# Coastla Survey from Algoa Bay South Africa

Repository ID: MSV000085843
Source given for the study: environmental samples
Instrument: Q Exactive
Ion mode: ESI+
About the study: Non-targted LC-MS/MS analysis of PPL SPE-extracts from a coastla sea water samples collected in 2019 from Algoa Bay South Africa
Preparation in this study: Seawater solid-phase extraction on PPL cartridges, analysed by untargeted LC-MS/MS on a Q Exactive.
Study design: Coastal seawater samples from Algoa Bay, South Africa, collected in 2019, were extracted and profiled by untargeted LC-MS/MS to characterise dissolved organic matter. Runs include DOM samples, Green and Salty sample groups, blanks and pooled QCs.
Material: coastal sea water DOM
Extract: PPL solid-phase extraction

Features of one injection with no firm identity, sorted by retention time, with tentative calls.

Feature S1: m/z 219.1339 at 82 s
82.9455,3%; 86.0970,93% <C5H12N+>; 87.0560,10% <C3H7N2O+>; 105.0657,3%; 107.0863,2%
119.0861,3%; 121.1015,4%; 128.1071,13% <C7H14NO+ loss of C2H5NO3>; 131.0856,5%; 132.1021,93% <C6H14NO2+ loss of C3H5NO2>
133.1014,3%; 137.0963,2%; 145.0645,2%; 145.1014,6%; 149.0960,3%
159.0805,4%; 159.1171,7%; 161.0961,3%; 163.1120,2%; 173.0977,6%
173.1286,100% <C8H17N2O2+ loss of CH2O2>; 175.1120,4%; 177.0912,4%; 177.1276,4%; 191.1436,3%
201.0912,5%; 201.1249,13%; 219.1347,32% <C9H19N2O4+ (precursor)>
Annotation: [M+H]+ of C9H18N2O4; a weak lead is Serylleucine, CC(C)CC(NC(=O)C(N)CO)C(=O)O or something close to it. Confidence 0.69.
Chance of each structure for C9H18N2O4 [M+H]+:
  Serylleucine, CC(C)CC(NC(=O)C(N)CO)C(=O)O (0.69)
  Ser-Ile, CCC(C)C(NC(=O)C(N)CO)C(=O)O (0.05)
  other (0.26)

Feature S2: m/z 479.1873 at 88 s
84.0451,3%; 96.0450,5% <C5H6NO+>; 98.0606,4% <C5H8NO+>; 126.0552,21% <C6H8NO2+>; 138.0551,100% <C7H8NO2+>
144.0656,18% <C6H10NO3+>; 168.0657,28% <C8H10NO3+>; 186.0762,26% <C8H12NO4+>; 204.0867,34% <C8H14NO5+>; 237.1209,9%
312.9664,1%; 316.9374,1%
Annotation: Likely (NAG)(NAM)-None, CC(=O)NC1C(OC2C(CO)OC(O)C(NC(C)=O)C2OC(C)C(=O)O)OC(CO)C(O)C1O or a close isomer (C19H32N2O13, [M+H-H2O]+). Confidence 0.82.
Chance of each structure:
  (NAG)(NAM)-None, CC(=O)NC1C(OC2C(CO)OC(O)C(NC(C)=O)C2OC(C)C(=O)O)OC(CO)C(O)C1O as [M+H-H2O]+ (0.48)
  (NAG)(anNAM)-None, CC(=O)NC1C(OC2C3COC(O3)C(NC(C)=O)C2OC(C)C(=O)O)OC(CO)C(O)C1O as [M+H]+ (0.07)
  beta-MurNAc-(1->4)-GlcpNAc, CC(=O)NC1C(O)OC(CO)C(OC2OC(CO)C(O)C(OC(C)C(=O)O)C2NC(C)=O)C1O as [M+H-H2O]+ (0.07)
  CC(=O)NC1C(OC(=O)C(C)OC2C(O)C(CO)OC(O)C2NC(C)=O)OC(CO)C(O)C1O as [M+H-H2O]+ (0.03)
  other (0.35)

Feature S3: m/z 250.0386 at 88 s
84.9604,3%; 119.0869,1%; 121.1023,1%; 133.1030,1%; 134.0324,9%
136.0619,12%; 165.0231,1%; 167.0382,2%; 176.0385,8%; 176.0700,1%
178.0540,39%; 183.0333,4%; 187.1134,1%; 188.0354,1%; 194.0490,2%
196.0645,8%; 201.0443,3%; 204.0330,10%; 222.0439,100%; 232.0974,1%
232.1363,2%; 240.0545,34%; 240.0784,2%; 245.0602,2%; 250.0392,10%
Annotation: Likely calcium adduct ion: CaC10H12NO4+. Confidence 0.94.

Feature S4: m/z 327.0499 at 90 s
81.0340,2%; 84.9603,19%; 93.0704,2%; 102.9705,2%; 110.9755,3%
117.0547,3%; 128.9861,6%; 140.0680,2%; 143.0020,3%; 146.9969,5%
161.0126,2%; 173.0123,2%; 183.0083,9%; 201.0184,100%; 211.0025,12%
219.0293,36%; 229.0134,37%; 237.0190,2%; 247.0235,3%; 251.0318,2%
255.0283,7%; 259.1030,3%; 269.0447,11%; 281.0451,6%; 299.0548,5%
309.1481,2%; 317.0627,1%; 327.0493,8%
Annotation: Reads as metal adduct ion. Confidence 0.68.

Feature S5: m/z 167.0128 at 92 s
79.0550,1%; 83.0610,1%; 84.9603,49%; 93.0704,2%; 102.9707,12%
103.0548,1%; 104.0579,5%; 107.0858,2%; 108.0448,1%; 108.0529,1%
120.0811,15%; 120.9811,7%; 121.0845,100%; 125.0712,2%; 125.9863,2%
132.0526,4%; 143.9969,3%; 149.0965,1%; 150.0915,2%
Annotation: Reads as inorganic or metal-containing ion. A better scan would help confirm this. Confidence 0.78.

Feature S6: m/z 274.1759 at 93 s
84.9605,2%; 86.0971,100% <C5H12N+>; 90.0555,1%; 140.0683,3%; 153.0519,4%
157.1337,90% <C8H17N2O+>; 161.0920,7% <C6H13N2O3+>; 171.0631,3%; 176.9379,1%; 185.1286,23% <C9H17N2O2+ loss of C3H7NO2>
204.9330,2%; 214.9181,2%; 232.9281,6%; 250.9394,2%
Annotation: Likely formula C12H23N3O4 ([M+H]+, ion C12H24N3O4+). Likely class: Polypeptides. Confidence 1.00.
Chance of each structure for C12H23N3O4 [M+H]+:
  Leu-Ala-Ala, CC(C)CC(N)C(=O)NC(C)C(=O)NC(C)C(=O)O (0.27)
  Ile-Ala-Ala, CCC(C)C(N)C(=O)NC(C)C(=O)NC(C)C(=O)O (0.11)
  Ala-Ile-Ala, CCC(C)C(NC(=O)C(C)N)C(=O)NC(C)C(=O)O (0.06)
  Ala-Leu-Ala, CC(C)CC(NC(=O)C(C)N)C(=O)NC(C)C(=O)O (0.04)
  other (0.52)

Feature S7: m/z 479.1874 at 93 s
84.0449,4% <C4H6NO+>; 96.0450,4%; 97.0289,2%; 98.0606,5% <C5H8NO+>; 126.0552,21% <C6H8NO2+>
135.1775,1%; 138.0551,100% <C7H8NO2+>; 144.0656,14% <C6H10NO3+>; 168.0657,24% <C8H10NO3+>; 185.2301,2%
186.0763,28% <C8H12NO4+>; 204.0869,37% <C8H14NO5+>; 237.1212,6%; 247.7866,2%; 316.9362,3%
441.9817,2%
Annotation: Likely (NAG)(NAM)-None, CC(=O)NC1C(OC2C(CO)OC(O)C(NC(C)=O)C2OC(C)C(=O)O)OC(CO)C(O)C1O or a close isomer (C19H32N2O13, [M+H-H2O]+). Confidence 0.82.
Chance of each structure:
  (NAG)(NAM)-None, CC(=O)NC1C(OC2C(CO)OC(O)C(NC(C)=O)C2OC(C)C(=O)O)OC(CO)C(O)C1O as [M+H-H2O]+ (0.48)
  (NAG)(anNAM)-None, CC(=O)NC1C(OC2C3COC(O3)C(NC(C)=O)C2OC(C)C(=O)O)OC(CO)C(O)C1O as [M+H]+ (0.07)
  beta-MurNAc-(1->4)-GlcpNAc, CC(=O)NC1C(O)OC(CO)C(OC2OC(CO)C(O)C(OC(C)C(=O)O)C2NC(C)=O)C1O as [M+H-H2O]+ (0.07)
  CC(=O)NC1C(OC(=O)C(C)OC2C(O)C(CO)OC(O)C2NC(C)=O)OC(CO)C(O)C1O as [M+H-H2O]+ (0.03)
  other (0.35)

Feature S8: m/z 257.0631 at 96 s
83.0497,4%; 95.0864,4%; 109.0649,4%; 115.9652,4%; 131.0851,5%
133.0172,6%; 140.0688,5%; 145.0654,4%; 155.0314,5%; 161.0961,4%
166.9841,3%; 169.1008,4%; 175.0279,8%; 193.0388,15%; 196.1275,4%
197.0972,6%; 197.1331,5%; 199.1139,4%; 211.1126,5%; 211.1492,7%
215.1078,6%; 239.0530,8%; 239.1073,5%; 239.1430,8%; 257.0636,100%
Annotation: Neutral losses: H2O to 239.0530. Small ions: 83.0497 C5H7O+. Formula: undetermined. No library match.

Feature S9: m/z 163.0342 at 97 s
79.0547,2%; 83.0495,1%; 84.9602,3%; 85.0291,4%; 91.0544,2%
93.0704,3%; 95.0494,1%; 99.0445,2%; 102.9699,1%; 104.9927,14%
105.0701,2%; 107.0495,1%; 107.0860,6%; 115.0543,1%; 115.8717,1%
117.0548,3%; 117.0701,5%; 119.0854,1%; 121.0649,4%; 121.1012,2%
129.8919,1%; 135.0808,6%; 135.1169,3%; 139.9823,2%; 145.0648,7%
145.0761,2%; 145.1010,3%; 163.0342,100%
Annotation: Formula: undetermined. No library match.

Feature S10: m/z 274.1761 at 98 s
86.0970,100% <C5H12N+>; 90.0555,1%; 140.0686,1%; 153.0527,2%; 157.1337,84% <C8H17N2O+>
161.0923,9% <C6H13N2O3+>; 172.9644,1%; 185.1286,23% <C9H17N2O2+ loss of C3H7NO2>; 203.1392,2%
Annotation: Likely formula C12H23N3O4 ([M+H]+, ion C12H24N3O4+). Confidence 0.99.
Chance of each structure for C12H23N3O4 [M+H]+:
  Ile-Ala-Ala, CCC(C)C(N)C(=O)NC(C)C(=O)NC(C)C(=O)O (0.13)
  Leu-Ala-Ala, CC(C)CC(N)C(=O)NC(C)C(=O)NC(C)C(=O)O (0.07)
  Ala-Ile-Ala, CCC(C)C(NC(=O)C(C)N)C(=O)NC(C)C(=O)O (0.05)
  Ala-Leu-Ala, CC(C)CC(NC(=O)C(C)N)C(=O)NC(C)C(=O)O (0.03)
  other (0.72)

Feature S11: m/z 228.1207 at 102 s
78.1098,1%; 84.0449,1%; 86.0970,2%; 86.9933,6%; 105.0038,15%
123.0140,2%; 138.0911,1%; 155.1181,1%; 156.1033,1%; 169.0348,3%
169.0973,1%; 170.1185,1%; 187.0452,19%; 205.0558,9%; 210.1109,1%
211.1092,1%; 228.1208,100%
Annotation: Composition C9H19NNaO4+; not identified further. This ion alone may not settle the call.

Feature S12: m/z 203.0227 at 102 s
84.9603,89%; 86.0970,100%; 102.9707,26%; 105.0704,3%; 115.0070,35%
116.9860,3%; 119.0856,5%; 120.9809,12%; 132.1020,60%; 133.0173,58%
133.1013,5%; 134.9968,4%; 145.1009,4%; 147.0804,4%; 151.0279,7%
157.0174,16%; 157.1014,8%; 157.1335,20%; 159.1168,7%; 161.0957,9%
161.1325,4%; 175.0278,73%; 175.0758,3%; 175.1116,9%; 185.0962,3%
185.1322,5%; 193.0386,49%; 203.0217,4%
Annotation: Likely calcium adduct ion: CaC6H11O5+. Confidence 0.66.

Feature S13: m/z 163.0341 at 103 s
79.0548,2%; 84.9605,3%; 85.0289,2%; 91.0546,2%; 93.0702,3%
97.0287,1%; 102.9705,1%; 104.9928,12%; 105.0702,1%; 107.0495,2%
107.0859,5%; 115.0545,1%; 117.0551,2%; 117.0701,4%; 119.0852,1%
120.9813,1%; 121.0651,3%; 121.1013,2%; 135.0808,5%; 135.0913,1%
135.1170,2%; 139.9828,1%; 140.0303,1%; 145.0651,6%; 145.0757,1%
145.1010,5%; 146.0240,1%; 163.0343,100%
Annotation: Small ions: 97.0287 C5H5O2+, 85.0289 C4H5O2+. Formula: undetermined. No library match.

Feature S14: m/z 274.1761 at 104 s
86.0970,100% <C5H12N+>; 90.0556,1%; 140.0682,1%; 153.0524,3%; 157.1337,76% <C8H17N2O+>
161.0920,8% <C6H13N2O3+>; 172.9654,1%; 185.1286,25% <C9H17N2O2+ loss of C3H7NO2>; 203.1396,3%; 232.9286,2%
Annotation: Likely formula C12H23N3O4 ([M+H]+, ion C12H24N3O4+). Confidence 0.99.
Chance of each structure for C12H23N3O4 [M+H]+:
  Ile-Ala-Ala, CCC(C)C(N)C(=O)NC(C)C(=O)NC(C)C(=O)O (0.13)
  Leu-Ala-Ala, CC(C)CC(N)C(=O)NC(C)C(=O)NC(C)C(=O)O (0.07)
  Ala-Ile-Ala, CCC(C)C(NC(=O)C(C)N)C(=O)NC(C)C(=O)O (0.05)
  Ala-Leu-Ala, CC(C)CC(NC(=O)C(C)N)C(=O)NC(C)C(=O)O (0.03)
  other (0.72)

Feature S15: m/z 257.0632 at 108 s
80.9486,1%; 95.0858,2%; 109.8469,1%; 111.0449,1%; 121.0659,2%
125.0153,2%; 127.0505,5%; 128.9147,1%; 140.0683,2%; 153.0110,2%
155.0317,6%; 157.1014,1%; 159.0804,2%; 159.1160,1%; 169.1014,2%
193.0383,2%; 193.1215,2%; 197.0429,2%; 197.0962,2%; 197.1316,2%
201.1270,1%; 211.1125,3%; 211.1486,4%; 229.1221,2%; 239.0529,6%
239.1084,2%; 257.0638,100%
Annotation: Best ion formula, uncertain: C9H14NaO7+.

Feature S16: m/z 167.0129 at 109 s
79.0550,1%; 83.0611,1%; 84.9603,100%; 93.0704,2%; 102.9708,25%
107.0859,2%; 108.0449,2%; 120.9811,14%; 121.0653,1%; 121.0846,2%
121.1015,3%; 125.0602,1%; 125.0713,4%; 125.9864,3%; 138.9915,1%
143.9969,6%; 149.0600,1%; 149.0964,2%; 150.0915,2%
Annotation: Reads as inorganic or metal-containing ion. Confidence 0.80.

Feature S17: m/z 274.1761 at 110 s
84.9604,2%; 86.0971,100% <C5H12N+>; 90.0556,1%; 140.0685,1%; 153.0524,3%
157.1338,87% <C8H17N2O+>; 161.0923,7% <C6H13N2O3+>; 171.0630,2%; 176.9389,1%; 185.1287,29% <C9H17N2O2+ loss of C3H7NO2>
203.1393,5% <C9H19N2O3+ loss of C3H5NO>; 204.9332,1%; 214.9178,2%; 232.9284,7%; 233.0867,2%
233.1504,2%; 250.9404,3%
Annotation: Likely formula C12H23N3O4 ([M+H]+, ion C12H24N3O4+). Confidence 1.00.
Chance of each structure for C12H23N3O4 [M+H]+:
  Leu-Ala-Ala, CC(C)CC(N)C(=O)NC(C)C(=O)NC(C)C(=O)O (0.27)
  Ile-Ala-Ala, CCC(C)C(N)C(=O)NC(C)C(=O)NC(C)C(=O)O (0.11)
  Ala-Ile-Ala, CCC(C)C(NC(=O)C(C)N)C(=O)NC(C)C(=O)O (0.06)
  Ala-Leu-Ala, CC(C)CC(NC(=O)C(C)N)C(=O)NC(C)C(=O)O (0.04)
  other (0.52)

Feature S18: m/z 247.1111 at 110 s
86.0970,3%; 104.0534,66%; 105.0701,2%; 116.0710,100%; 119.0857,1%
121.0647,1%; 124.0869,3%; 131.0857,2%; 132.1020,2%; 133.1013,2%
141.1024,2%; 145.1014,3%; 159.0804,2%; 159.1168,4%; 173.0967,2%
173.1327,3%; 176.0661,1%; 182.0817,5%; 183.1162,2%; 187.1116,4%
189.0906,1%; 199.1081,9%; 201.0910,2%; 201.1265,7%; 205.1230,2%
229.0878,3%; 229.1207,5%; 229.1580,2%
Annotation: Ranked ion formulas (unconfirmed): C10H19N2O3S+ (score 0.64, explains 55%). Top candidate: [M+H]+ of C10H18N2O3S. If C10H19N2O3S+: peaks explained: 199.1081 C9H15N2O3+, 182.0817 C9H12NO3+, 116.0710 C5H10NO2+, 104.0534 C4H10NS+. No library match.

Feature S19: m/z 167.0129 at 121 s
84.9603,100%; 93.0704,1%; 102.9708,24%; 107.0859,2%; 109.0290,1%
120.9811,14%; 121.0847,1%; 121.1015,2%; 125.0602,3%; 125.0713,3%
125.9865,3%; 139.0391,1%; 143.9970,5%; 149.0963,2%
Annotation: Reads as inorganic or metal-containing ion. Confidence 0.80.
